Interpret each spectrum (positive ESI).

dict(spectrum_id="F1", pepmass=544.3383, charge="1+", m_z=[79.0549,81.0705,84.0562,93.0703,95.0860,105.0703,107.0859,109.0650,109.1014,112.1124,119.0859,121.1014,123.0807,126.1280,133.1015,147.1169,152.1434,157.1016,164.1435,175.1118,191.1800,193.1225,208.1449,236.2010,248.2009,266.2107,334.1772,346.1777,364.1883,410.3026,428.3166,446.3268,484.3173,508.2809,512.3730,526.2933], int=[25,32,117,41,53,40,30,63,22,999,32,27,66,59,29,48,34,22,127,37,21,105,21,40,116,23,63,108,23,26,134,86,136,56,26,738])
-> Low-mass fragments fit 164.1435 C11H18N+, 126.1280 C8H16N+, 123.0807 C8H11O+, 112.1124 C7H14N+, 109.0650 C7H9O+, 95.0860 C7H11+, 84.0562 C3H6N3+. No formula scored well. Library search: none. tR 9.2 min.

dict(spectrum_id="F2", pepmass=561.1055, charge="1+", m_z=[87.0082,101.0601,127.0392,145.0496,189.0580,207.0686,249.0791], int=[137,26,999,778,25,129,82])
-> Low-mass fragments fit 127.0392 C6H7O3+, 87.0082 C3H3O3+. No formula scored well. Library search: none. tR 9.2 min.

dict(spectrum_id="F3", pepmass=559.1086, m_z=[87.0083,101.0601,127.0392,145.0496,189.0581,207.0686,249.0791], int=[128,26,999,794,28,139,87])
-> Low-mass fragments fit 127.0392 C6H7O3+, 87.0083 C3H3O3+. Ranked ion formulas (unconfirmed): C18H29N2O14P2+ (score 0.09, explains 97%). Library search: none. tR 9.2 min.

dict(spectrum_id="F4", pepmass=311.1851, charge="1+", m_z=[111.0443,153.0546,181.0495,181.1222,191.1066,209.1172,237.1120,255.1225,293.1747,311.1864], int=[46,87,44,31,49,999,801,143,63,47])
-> C17H27O5+; most likely C17H26O5 as [M+H]+. No structure assigned. tR 9.2 min.
Peak assignments: 111.0443 C6H7O2+; 153.0546 C8H9O3+; 181.0495 C9H9O4+; 191.1066 C12H15O2+; 209.1172 C12H17O3+; 237.1120 C13H17O4+ (loss of C4H10O); 311.1864 precursor

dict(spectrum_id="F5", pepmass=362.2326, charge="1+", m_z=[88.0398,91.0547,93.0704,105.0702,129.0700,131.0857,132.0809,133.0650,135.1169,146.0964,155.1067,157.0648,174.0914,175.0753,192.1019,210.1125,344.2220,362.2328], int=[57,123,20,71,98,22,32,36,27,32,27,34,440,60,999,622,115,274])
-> C21H32NO4+; most likely C21H31NO4 as [M+H]+. No structure assigned. tR 9.2 min.
Peak assignments: 88.0398 C3H6NO2+; 91.0547 C7H7+; 105.0702 C8H9+; 129.0700 C10H9+; 174.0914 C11H12NO+; 175.0753 C11H11O2+; 192.1019 C11H14NO2+; 210.1125 C11H16NO3+; 362.2328 precursor

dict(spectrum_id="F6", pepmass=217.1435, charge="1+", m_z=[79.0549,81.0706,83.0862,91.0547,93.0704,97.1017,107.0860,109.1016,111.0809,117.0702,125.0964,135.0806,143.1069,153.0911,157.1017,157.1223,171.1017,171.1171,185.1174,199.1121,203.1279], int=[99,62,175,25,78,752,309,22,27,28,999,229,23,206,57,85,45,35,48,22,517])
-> [M+H]+ of C11H20O4, probably Dimethyl azelate, COC(=O)CCCCCCCC(=O)OC. tR 9.2 min.
Peak assignments: 79.0549 C6H7+; 81.0706 C6H9+; 83.0862 C6H11+; 93.0704 C7H9+; 97.1017 C7H13+; 107.0860 C8H11+; 125.0964 C8H13O+ (loss of C3H8O3); 135.0806 C9H11O+ (loss of C2H10O3); 153.0911 C9H13O2+ (loss of C2H8O2); 157.1223 C9H17O2+ from *CCCCCCCC(=O)OC; 171.1017 C9H15O3+ (loss of C2H6O); 185.1174 C10H17O3+ (loss of CH4O); 203.1279 C10H19O4+ (loss of CH2)
Chance of each structure for C11H20O4 [M+H]+: Dimethyl azelate, COC(=O)CCCCCCCC(=O)OC: 71%; 10-Methoxy-10-oxodecanoic acid, COC(=O)CCCCCCCCC(=O)O: 4%; something else: 25%

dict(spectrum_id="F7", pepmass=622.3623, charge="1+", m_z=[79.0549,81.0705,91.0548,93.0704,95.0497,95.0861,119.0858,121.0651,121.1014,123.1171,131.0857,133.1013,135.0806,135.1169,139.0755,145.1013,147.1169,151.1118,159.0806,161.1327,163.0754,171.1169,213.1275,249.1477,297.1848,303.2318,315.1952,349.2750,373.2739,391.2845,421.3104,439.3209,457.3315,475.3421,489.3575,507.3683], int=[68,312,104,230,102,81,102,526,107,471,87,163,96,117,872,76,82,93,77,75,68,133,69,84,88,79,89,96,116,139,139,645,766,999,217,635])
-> Ion formula probably C30H56NO10S+. tR 9.3 min.
Peak assignments: 79.0549 C6H7+; 81.0705 C6H9+; 91.0548 C7H7+; 93.0704 C7H9+; 95.0497 C6H7O+; 95.0861 C7H11+; 119.0858 C9H11+; 121.0651 C8H9O+; 121.1014 C9H13+; 123.1171 C9H15+; 131.0857 C10H11+; 133.1013 C10H13+; 135.0806 C9H11O+; 135.1169 C10H15+; 139.0755 C8H11O2+; 145.1013 C11H13+; 147.1169 C11H15+; 151.1118 C10H15O+; 159.0806 C11H11O+; 161.1327 C12H17+; 163.0754 C10H11O2+; 171.1169 C13H15+; 213.1275 C15H17O+; 349.2750 C22H37O3+; 391.2845 C24H39O4+; 421.3104 C29H41O2+; 439.3209 C29H43O3+; 457.3315 C29H45O4+; 475.3421 C29H47O5+

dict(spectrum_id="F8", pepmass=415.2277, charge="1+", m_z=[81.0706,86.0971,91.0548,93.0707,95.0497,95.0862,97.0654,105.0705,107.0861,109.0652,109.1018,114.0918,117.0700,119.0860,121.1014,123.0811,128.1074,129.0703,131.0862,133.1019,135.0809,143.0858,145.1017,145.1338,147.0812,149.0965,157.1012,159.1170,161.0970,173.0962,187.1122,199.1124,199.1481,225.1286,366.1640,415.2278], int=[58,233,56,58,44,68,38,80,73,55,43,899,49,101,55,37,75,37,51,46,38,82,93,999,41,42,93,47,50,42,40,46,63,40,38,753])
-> Low-mass fragments fit 157.1012 C12H13+, 145.1338 C7H17N2O+, 145.1017 C11H13+, 143.0858 C11H11+, 131.0862 C10H11+, 128.1074 C7H14NO+, 121.1014 C9H13+, 119.0860 C9H11+, 114.0918 C6H12NO+, 109.0652 C7H9O+, 107.0861 C8H11+, 105.0705 C8H9+, 95.0862 C7H11+, 93.0707 C7H9+, 91.0548 C7H7+, 86.0971 C5H12N+, 81.0706 C6H9+. No formula scored well. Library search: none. tR 9.3 min.

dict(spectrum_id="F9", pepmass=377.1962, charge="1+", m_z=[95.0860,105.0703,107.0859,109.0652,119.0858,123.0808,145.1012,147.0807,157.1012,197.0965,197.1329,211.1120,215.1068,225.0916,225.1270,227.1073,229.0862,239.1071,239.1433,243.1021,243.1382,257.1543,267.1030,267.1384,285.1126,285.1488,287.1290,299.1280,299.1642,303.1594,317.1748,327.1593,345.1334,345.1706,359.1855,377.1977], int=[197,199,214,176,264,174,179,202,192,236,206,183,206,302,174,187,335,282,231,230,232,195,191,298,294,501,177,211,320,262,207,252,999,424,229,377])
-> C21H29O6+; most likely C21H28O6 as [M+H]+. No structure assigned. tR 9.3 min.
Peak assignments: 95.0860 C7H11+; 105.0703 C8H9+; 107.0859 C8H11+; 109.0652 C7H9O+; 119.0858 C9H11+; 123.0808 C8H11O+; 145.1012 C11H13+; 147.0807 C10H11O+; 157.1012 C12H13+; 197.0965 C14H13O+; 197.1329 C15H17+; 211.1120 C15H15O+; 215.1068 C14H15O2+; 227.1073 C15H15O2+; 229.0862 C14H13O3+; 239.1433 C17H19O+; 243.1021 C15H15O3+; 243.1382 C16H19O2+; 257.1543 C17H21O2+; 267.1384 C18H19O2+; 285.1488 C18H21O3+ (loss of C3H8O3); 287.1290 C17H19O4+ (loss of C4H10O2); 299.1280 C18H19O4+ (loss of C3H10O2); 303.1594 C18H23O4+ (loss of C3H6O2); 327.1593 C20H23O4+ (loss of CH6O2); 345.1706 C20H25O5+ (loss of CH4O); 359.1855 C21H27O5+ (loss of H2O); 377.1977 precursor

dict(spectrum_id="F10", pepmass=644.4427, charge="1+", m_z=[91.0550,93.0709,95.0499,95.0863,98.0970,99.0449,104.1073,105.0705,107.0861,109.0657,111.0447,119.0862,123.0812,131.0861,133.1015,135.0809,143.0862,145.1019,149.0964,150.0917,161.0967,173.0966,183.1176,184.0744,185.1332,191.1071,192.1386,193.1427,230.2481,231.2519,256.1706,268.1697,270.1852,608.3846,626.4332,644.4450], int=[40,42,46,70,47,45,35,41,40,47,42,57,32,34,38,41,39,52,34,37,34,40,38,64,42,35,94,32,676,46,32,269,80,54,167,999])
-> Mass differences fit H2O to 626.4332. Low-mass fragments fit 150.0917 C9H12NO+, 149.0964 C10H13O+, 145.1019 C11H13+, 143.0862 C11H11+, 135.0809 C9H11O+, 133.1015 C10H13+, 119.0862 C9H11+, 111.0447 C6H7O2+, 109.0657 C7H9O+, 107.0861 C8H11+, 105.0705 C8H9+, 104.1073 C5H14NO+, 99.0449 C5H7O2+, 98.0970 C6H12N+, 95.0863 C7H11+, 95.0499 C6H7O+, 91.0550 C7H7+. No formula scored well. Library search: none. tR 9.4 min.

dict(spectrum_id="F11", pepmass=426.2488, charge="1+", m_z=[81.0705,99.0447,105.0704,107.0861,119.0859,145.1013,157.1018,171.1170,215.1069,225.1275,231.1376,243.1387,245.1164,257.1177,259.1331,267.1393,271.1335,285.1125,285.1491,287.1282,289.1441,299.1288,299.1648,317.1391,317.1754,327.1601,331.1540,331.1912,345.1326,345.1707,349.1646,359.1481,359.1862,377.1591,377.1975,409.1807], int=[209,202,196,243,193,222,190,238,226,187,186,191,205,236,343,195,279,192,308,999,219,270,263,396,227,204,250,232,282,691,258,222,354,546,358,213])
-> C22H36NO7+; most likely C22H32O7 as [M+NH4]+. No structure assigned. tR 9.4 min.

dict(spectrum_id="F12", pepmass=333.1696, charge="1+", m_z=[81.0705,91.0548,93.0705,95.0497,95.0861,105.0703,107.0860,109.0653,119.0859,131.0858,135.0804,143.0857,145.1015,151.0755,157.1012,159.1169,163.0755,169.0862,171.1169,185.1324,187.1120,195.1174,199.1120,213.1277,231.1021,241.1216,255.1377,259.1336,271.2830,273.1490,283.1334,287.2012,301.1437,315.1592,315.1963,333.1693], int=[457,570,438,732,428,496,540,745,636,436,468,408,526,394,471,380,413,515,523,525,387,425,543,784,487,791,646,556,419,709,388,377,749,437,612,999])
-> Ion formula C19H25O5+; adduct and structure open. tR 9.4 min.
Peak assignments: 81.0705 C6H9+; 91.0548 C7H7+; 93.0705 C7H9+; 95.0497 C6H7O+; 95.0861 C7H11+; 105.0703 C8H9+; 107.0860 C8H11+; 109.0653 C7H9O+; 119.0859 C9H11+; 131.0858 C10H11+; 135.0804 C9H11O+; 143.0857 C11H11+; 145.1015 C11H13+; 151.0755 C9H11O2+; 157.1012 C12H13+; 159.1169 C12H15+; 163.0755 C10H11O2+; 169.0862 C9H13O3+; 171.1169 C13H15+; 185.1324 C14H17+; 187.1120 C13H15O+; 195.1174 C15H15+; 199.1120 C14H15O+; 213.1277 C15H17O+; 231.1021 C14H15O3+; 259.1336 C16H19O3+ (loss of C3H6O2); 273.1490 C17H21O3+ (loss of C2H4O2); 283.1334 C18H19O3+ (loss of CH6O2); 301.1437 C18H21O4+ (loss of CH4O); 315.1592 C19H23O4+ (loss of H2O); 333.1693 precursor

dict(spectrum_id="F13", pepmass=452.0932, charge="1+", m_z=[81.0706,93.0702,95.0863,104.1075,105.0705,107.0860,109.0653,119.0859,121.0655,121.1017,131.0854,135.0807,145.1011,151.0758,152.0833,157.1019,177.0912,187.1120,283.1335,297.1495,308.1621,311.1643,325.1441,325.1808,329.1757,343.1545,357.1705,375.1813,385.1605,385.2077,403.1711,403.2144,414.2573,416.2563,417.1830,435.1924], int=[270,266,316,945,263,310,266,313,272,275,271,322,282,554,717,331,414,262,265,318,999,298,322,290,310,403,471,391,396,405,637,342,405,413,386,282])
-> Low-mass fragments fit 157.1019 C12H13+, 135.0807 C9H11O+, 121.1017 C9H13+, 121.0655 C8H9O+, 119.0859 C9H11+, 109.0653 C7H9O+, 107.0860 C8H11+, 105.0705 C8H9+, 104.1075 C5H14NO+, 95.0863 C7H11+, 93.0702 C7H9+, 81.0706 C6H9+. No formula scored well. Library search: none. tR 9.4 min.

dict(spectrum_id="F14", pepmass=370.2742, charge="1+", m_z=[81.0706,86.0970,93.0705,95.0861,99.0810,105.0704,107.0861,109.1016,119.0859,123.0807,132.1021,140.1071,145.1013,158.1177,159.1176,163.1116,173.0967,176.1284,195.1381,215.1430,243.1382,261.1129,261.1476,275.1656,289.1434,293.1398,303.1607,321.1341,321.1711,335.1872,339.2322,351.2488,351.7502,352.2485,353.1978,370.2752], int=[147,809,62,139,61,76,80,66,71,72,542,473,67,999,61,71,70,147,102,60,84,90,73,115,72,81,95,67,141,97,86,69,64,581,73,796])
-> Ion formula probably C24H36NO2+. tR 9.4 min.
Peak assignments: 81.0706 C6H9+; 86.0970 C5H12N+; 93.0705 C7H9+; 95.0861 C7H11+; 99.0810 C6H11O+; 105.0704 C8H9+; 107.0861 C8H11+; 109.1016 C8H13+; 119.0859 C9H11+; 123.0807 C8H11O+; 132.1021 C6H14NO2+; 140.1071 C8H14NO+; 145.1013 C11H13+; 158.1177 C8H16NO2+; 159.1176 C12H15+; 163.1116 C11H15O+; 173.0967 C12H13O+; 195.1381 C12H19O2+; 215.1430 C15H19O+; 243.1382 C16H19O2+; 339.2322 C23H31O2+ (loss of CH5N); 370.2752 precursor

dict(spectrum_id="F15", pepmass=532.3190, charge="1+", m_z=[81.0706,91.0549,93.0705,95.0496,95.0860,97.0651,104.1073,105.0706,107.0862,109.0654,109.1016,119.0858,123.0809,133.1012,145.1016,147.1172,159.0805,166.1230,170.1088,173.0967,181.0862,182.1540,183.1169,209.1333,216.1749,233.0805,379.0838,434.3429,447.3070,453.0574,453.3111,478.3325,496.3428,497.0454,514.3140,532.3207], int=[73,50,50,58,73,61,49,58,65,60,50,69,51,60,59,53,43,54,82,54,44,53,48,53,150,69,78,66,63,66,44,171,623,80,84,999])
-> Mass differences fit HCl to 496.3428, H3PO4 to 434.3429. Low-mass fragments fit 166.1230 C10H16NO+, 159.0805 C11H11O+, 147.1172 C11H15+, 145.1016 C11H13+, 133.1012 C10H13+, 123.0809 C8H11O+, 119.0858 C9H11+, 109.1016 C8H13+, 109.0654 C7H9O+, 107.0862 C8H11+, 105.0706 C8H9+, 104.1073 C5H14NO+, 97.0651 C6H9O+, 95.0860 C7H11+, 95.0496 C6H7O+, 93.0705 C7H9+, 91.0549 C7H7+, 81.0706 C6H9+. No formula scored well. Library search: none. tR 9.4 min.

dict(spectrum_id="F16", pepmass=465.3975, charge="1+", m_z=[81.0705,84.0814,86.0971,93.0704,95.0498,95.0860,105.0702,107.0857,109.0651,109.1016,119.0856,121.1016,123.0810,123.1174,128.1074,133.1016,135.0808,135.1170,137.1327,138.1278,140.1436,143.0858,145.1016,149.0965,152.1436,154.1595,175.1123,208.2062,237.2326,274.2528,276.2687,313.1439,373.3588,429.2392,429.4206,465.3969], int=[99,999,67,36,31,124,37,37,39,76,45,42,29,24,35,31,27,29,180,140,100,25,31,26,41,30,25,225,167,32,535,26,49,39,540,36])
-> Low-mass fragments fit 140.1436 C9H18N+, 138.1278 C9H16N+, 137.1327 C10H17+, 109.1016 C8H13+, 95.0860 C7H11+, 86.0971 C5H12N+, 84.0814 C5H10N+, 81.0705 C6H9+. No formula scored well. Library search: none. tR 9.4 min.

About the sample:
Source given for the study: environmental samples
MS platform: Q Exactive
Material: seawater dissolved organic matter
Setting: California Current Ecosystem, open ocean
Extract: solid-phase extraction, PPL cartridge
Dataset: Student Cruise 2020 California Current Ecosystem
Tags: DOM, Ocean, CCE
